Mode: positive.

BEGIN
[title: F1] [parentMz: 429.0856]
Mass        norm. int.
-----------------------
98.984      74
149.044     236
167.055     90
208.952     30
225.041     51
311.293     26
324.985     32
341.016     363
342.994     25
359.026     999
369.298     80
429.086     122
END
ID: Likely siloxane background ion. RT = 26.5 min

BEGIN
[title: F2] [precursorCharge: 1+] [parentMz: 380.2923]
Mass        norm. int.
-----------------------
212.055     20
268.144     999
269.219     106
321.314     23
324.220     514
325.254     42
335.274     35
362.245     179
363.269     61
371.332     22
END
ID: Ion formula C26H38NO+; adduct and structure open. This scan alone may not settle the call. Some main peaks are unassigned, so the spectrum may be mixed. RT = 26.5 min

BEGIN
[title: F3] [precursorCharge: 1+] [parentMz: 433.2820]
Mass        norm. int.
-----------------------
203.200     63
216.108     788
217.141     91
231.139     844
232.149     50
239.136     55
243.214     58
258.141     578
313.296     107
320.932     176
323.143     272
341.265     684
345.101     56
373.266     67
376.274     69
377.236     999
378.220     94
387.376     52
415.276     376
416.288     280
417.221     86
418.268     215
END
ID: Ion formula C28H37N2O2+; adduct and structure open. This scan alone may not settle the call. RT = 26.6 min

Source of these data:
Sample origin: Mus musculus
Study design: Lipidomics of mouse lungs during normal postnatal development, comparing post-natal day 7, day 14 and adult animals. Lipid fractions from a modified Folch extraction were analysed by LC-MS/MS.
This injection: method: LC-MS/MS lipidomics, HSS T3 column, Velos Orbitrap, positive mode; strain: C57BL/6J; material: lung
Data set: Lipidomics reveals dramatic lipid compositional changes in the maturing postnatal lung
Tags: lipidomics, metabolomics, lung, development, proteomics
